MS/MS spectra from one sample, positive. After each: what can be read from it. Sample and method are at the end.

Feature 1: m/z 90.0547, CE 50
intense (above 50% of base peak): [44.0494 [C2H6N+ (loss of CH2O2)]]
moderate (10-50%): [90.0549 [C3H8NO2+ precursor] / 72.0809]
faint (below 10%): [44.0287]
Ion C3H8NO2+, likely [M+H]+ of C3H7NO2; structure open. RT = 772 s.
Ranked candidates for C3H7NO2 [M+H]+: 0.30 Alanine, CC(N)C(=O)O; 0.03 Sarcosine, CNCC(=O)O; 0.67 none of these

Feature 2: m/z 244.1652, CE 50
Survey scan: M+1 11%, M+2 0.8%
intense (above 50% of base peak): [70.0651 [C4H8N+]]
moderate (10-50%): [199.7678 / 156.8790 / 84.0811 [C5H10N+] / 72.9961 / 71.0685 / 50.0209]
Ion C11H22N3O3+, likely [M+H]+ of C11H21N3O3; structure open. Class: Carboxylic acids and derivatives. A better scan would help confirm this. RT = 772 s.
Ranked candidates for C11H21N3O3 [M+H]+: 0.09 N6-Prolyl-Lysine, NC(CCCCNC(=O)C1CCCN1)C(=O)O; 0.06 prolyllysine, NCCCCC(NC(=O)C1CCCN1)C(=O)O; 0.85 none of these

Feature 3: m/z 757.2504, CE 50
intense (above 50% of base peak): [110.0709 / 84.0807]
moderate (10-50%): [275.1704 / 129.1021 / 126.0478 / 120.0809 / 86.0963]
By mass alone: 129.1021 C6H13N2O+, 120.0809 C8H10N+, 110.0709 C5H8N3+, 86.0963 C5H12N+, 84.0807 C5H10N+. Commonly read as 120.0809 (phenylalanine immonium), 110.0709 (histidine immonium), 86.0963 (leucine or isoleucine immonium), though other structures fit. The spectrum may be mixed. RT = 769 s

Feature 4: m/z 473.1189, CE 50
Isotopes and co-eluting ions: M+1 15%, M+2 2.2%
intense (above 50% of base peak): [264.0996 [C10H19NO5P+] / 184.0732 [C5H15NO4P+]]
moderate (10-50%): [344.0666 [C10H20NO8P2+] / 86.0963 [C5H12N+] / 81.0335 [C5H5O+]]
faint (below 10%): [413.0615 [C11H19N4O9P2+ (loss of C3H8O)] / 246.0279 / 125.0001 / 75.9731 / 60.0811 [C3H10N+]]
Ion C14H27N4O10P2+, likely [M+H]+ of C14H26N4O10P2; structure open. RT = 773 s.
Ranked candidates for C14H26N4O10P2 [M+H]+: 0.31 C[N+](C)(C)CCOP(=O)(O)OP(=O)([O-])OCC1OC(n2ccc(N)nc2=O)CC1O; 0.69 none of these

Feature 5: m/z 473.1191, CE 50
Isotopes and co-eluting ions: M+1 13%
intense (above 50% of base peak): [264.0990 [C10H19NO5P+] / 184.0733 [C5H15NO4P+] / 81.0336 [C5H5O+]]
moderate (10-50%): [344.0602 / 104.9036 / 97.0212 / 86.0965 [C5H12N+]]
Ion C14H27N4O10P2+, likely [M+H]+ of C14H26N4O10P2; structure open. Class: Organooxygen compounds. RT = 767 s.
Ranked candidates for C14H26N4O10P2 [M+H]+: 0.31 C[N+](C)(C)CCOP(=O)(O)OP(=O)([O-])OCC1OC(n2ccc(N)nc2=O)CC1O; 0.69 none of these

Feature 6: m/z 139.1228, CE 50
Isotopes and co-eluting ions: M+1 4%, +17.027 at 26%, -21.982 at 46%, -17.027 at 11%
intense (above 50% of base peak): [139.1228 [C8H15N2+ precursor]]
moderate (10-50%): [111.0917 [C6H11N2+ (loss of C2H4)] / 98.0965 [C6H12N+ (loss of C2H3N)] / 92.1104]
faint (below 10%): [83.0164 / 70.0651 [C4H8N+ (loss of C4H7N)] / 68.9339 / 42.0338 [C2H4N+ (loss of C6H11N)] / 40.0140]
The ion is C8H15N2+. RT = 768 s

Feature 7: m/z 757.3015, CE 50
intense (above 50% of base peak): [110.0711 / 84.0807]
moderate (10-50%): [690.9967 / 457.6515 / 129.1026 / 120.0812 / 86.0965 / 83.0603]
By mass alone: 129.1026 C6H13N2O+, 110.0711 C5H8N3+, 86.0965 C5H12N+, 84.0807 C5H10N+, 83.0603 C4H7N2+. Commonly read as 110.0711 (histidine immonium), 86.0965 (leucine or isoleucine immonium), 84.0807 (lysine or pipecolate immonium), though other structures fit. The spectrum may be mixed. RT = 771 s

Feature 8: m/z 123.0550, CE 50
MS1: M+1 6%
intense (above 50% of base peak): [123.0552 [C6H7N2O+ precursor]]
moderate (10-50%): [80.0494 [C5H6N+ (loss of HNCO)]]
faint (below 10%): [106.0288 [C6H4NO+ (loss of NH3)] / 96.0443 [C5H6NO+ (loss of HCN)] / 78.0336 / 76.0943]
Likely Nicotinamide, NC(=O)c1cccnc1 (C6H6N2O, [M+H]+). RT = 773 s.
Ranked candidates for C6H6N2O [M+H]+: 0.71 Nicotinamide, NC(=O)c1cccnc1; 0.29 none of these

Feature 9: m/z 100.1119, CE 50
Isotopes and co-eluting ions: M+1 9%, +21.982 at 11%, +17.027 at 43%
intense (above 50% of base peak): [100.1121 [C6H14N+ precursor]]
moderate (10-50%): [83.0855 [C6H11+ (loss of NH3)] / 55.0543 [C4H7+ (loss of C2H7N)]]
faint (below 10%): [77.0299 / 72.0806 [C4H10N+ (loss of C2H4)]]
Ion C6H14N+, likely [M+H]+ of C6H13N; structure open. Class: Organonitrogen compounds. RT = 770 s.
Ranked candidates for C6H13N [M+H]+: 0.12 Cyclohexylamine, NC1CCCCC1; 0.04 2,2,3,3-tetramethylaziridine, CC1(C)NC1(C)C; 0.84 none of these

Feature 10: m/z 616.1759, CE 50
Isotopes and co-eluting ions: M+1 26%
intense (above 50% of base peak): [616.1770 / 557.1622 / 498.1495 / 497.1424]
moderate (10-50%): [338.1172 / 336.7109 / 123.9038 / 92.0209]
Candidate ion formulas, none certain: C28H30N3O13+ (72% of fragment height). RT = 771 s

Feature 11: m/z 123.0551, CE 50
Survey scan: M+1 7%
intense (above 50% of base peak): [123.0551 [C6H7N2O+ precursor]]
moderate (10-50%): [80.0493 [C5H6N+ (loss of HNCO)]]
faint (below 10%): [106.0287 [C6H4NO+ (loss of NH3)] / 96.0445 [C5H6NO+ (loss of HCN)] / 78.0339 [C5H4N+ (loss of CH3NO)] / 76.0940]
Likely Nicotinamide, NC(=O)c1cccnc1 (C6H6N2O, [M+H]+). Class: Pyridines and derivatives. RT = 768 s.
Ranked candidates for C6H6N2O [M+H]+: 0.71 Nicotinamide, NC(=O)c1cccnc1; 0.29 none of these

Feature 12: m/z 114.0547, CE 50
intense (above 50% of base peak): [114.0552 [C5H8NO2+ precursor] / 44.0494 [C2H6N+ (loss of C3H2O2)]]
moderate (10-50%): [86.0711 / 86.0601 [C4H8NO+ (loss of CO)] / 72.0810 / 43.0179 [C2H3O+ (loss of C3H5NO)]]
faint (below 10%): [70.0654 [C4H8N+ (loss of CO2)] / 58.0653 [C3H8N+ (loss of C2O2)] / 43.9277]
The ion is C5H8NO2+. The spectrum may be mixed. RT = 771 s.
Ranked candidates: 0.27 N-acetylalanine, CC(=O)NC(C)C(=O)O as [M+H-H2O]+; 0.04 1-methylpyrrole-2,4-diol, Cn1cc(O)cc1O as [M+H]+; 0.69 none of these

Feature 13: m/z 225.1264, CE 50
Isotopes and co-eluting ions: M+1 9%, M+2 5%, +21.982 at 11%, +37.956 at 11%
intense (above 50% of base peak): [168.0688 [C5H14NO3S+ (loss of C3H7N)] / 58.0651 [C3H8N+]]
moderate (10-50%): [225.1262 [C8H21N2O3S+ precursor] / 126.8747 / 74.0455]
Ion formula probably C8H21N2O3S+. RT = 767 s

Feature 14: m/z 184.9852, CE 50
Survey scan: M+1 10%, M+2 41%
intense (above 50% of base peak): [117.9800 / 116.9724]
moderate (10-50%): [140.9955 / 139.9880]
Likely inorganic or metal-containing ion. RT = 769 s

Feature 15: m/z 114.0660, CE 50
intense (above 50% of base peak): [114.0664 [C4H8N3O+ precursor] / 44.0494 [C2H6N+ (loss of C2H2N2O)]]
moderate (10-50%): [86.0602 / 72.0808]
faint (below 10%): [82.0488 / 68.0497 / 58.0653 [C3H8N+ (loss of CN2O)] / 43.0178 [C2H3O+ (loss of C2H5N3)]]
Likely Creatinine, CN1CC(=O)NC1=N (C4H7N3O, [M+H]+). Class: Carboxylic acids and derivatives. The spectrum may be mixed. RT = 768 s.
Ranked candidates for C4H7N3O [M+H]+: 0.86 Creatinine, CN1CC(=O)NC1=N; 0.14 none of these

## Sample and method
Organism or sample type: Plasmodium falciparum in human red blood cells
Mass spectrometer: Thermo Orbitrap Exploris 240
Material: red blood cells
Strain: PfD7-GFP
Time: 12 h
Treatment: vehicle (DMSO)
Health: infected
Sample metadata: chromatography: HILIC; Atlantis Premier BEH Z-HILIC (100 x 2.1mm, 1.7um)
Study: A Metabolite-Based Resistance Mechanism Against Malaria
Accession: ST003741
